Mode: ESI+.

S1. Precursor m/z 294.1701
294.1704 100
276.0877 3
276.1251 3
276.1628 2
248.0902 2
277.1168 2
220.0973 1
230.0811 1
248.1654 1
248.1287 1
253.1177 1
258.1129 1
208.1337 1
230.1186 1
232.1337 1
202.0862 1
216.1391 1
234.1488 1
Ion formula probably C16H24NO4+. Retention time: 2.4 min.

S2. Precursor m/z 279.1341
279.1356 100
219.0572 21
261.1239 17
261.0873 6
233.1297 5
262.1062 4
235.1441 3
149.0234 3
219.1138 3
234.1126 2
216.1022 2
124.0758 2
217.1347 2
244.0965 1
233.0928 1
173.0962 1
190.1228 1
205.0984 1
The ion is C14H19N2O4+. A better scan would help confirm this. Retention time: 2.5 min.

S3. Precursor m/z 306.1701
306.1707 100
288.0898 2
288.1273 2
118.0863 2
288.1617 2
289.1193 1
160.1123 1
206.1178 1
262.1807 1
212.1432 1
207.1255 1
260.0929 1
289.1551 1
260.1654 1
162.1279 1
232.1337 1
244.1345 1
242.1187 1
Ion formula probably C17H24NO4+. Estimated probability 0.84. Retention time: 2.5 min.
Peak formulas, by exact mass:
m/z 306.1707 precursor
m/z 262.1807 C16H24NO2+
m/z 260.1654 C16H22NO2+
m/z 242.1187 C15H16NO2+
m/z 232.1337 C14H18NO2+
m/z 212.1432 C15H18N+
m/z 207.1255 C12H17NO2+•
m/z 206.1178 C12H16NO2+
m/z 162.1279 C11H16N+
m/z 160.1123 C11H14N+
m/z 118.0863 C5H12NO2+

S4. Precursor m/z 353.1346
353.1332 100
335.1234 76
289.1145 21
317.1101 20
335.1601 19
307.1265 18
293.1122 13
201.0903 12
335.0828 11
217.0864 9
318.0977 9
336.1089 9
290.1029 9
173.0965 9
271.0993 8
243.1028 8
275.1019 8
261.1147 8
Ion formula probably C16H21N2O7+. Estimated probability 0.53. Retention time: 2.5 min.
Peak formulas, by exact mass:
m/z 353.1332 precursor
m/z 336.1089 C16H18NO7+
m/z 335.1234 C16H19N2O6+
m/z 318.0977 C16H16NO6+
m/z 290.1029 C15H16NO5+
m/z 217.0864 C13H13O3+
m/z 201.0903 C13H13O2+
m/z 173.0965 C12H13O+

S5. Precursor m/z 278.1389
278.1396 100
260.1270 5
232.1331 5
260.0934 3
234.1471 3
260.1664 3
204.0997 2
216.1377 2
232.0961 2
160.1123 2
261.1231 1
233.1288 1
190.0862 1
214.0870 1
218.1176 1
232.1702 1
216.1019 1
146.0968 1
The ion is C15H20NO4+. Estimated probability 1.00. Retention time: 2.5 min.
Peak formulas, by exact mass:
m/z 278.1396 precursor
m/z 232.1331 C14H18NO2+
m/z 232.0961 C13H14NO3+
m/z 218.1176 C13H16NO2+
m/z 216.1377 C14H18NO+
m/z 216.1019 C13H14NO2+
m/z 214.0870 C13H12NO2+
m/z 190.0862 C11H12NO2+
m/z 160.1123 C11H14N+
m/z 146.0968 C10H12N+

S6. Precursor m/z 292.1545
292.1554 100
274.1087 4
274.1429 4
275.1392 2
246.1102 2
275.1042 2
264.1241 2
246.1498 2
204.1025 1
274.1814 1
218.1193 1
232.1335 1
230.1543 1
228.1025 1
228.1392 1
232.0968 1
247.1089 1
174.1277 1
Likely formula C16H21NO4 ([M+H]+, ion C16H22NO4+). Retention time: 2.5 min.

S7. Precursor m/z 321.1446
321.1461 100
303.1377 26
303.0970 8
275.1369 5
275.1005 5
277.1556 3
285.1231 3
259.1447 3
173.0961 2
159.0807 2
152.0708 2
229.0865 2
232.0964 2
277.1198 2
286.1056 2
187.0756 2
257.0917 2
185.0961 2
The ion is C16H21N2O5+. A better scan would help confirm this. Retention time: 2.6 min.

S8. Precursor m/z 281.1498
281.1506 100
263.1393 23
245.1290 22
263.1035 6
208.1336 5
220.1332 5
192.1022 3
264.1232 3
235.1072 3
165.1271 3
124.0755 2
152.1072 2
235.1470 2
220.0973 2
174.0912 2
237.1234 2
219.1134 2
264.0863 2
The ion is C14H21N2O4+. A better scan would help confirm this. Estimated probability 0.93. Retention time: 2.6 min.
Peak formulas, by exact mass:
m/z 281.1506 precursor
m/z 264.1232 C14H18NO4+
m/z 263.1393 C14H19N2O3+
m/z 245.1290 C14H17N2O2+
m/z 237.1234 C12H17N2O3+
m/z 235.1072 C12H15N2O3+
m/z 220.1332 C13H18NO2+
m/z 220.0973 C12H14NO3+
m/z 219.1134 C12H15N2O2+
m/z 208.1336 C12H18NO2+
m/z 192.1022 C11H14NO2+
m/z 174.0912 C11H12NO+
m/z 165.1271 C11H17O+
m/z 152.1072 C9H14NO+
m/z 124.0755 C7H10NO+

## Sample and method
Source given for the study: environmental samples
Instrument: Q Exactive
Study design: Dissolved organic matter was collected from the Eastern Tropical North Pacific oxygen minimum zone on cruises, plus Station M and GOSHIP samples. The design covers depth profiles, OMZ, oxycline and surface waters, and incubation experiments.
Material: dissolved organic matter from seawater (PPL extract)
Extract: solid phase extraction (PPL), methanol
Method: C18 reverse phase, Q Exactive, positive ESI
Project: Lab ETNP 2017 and 2018
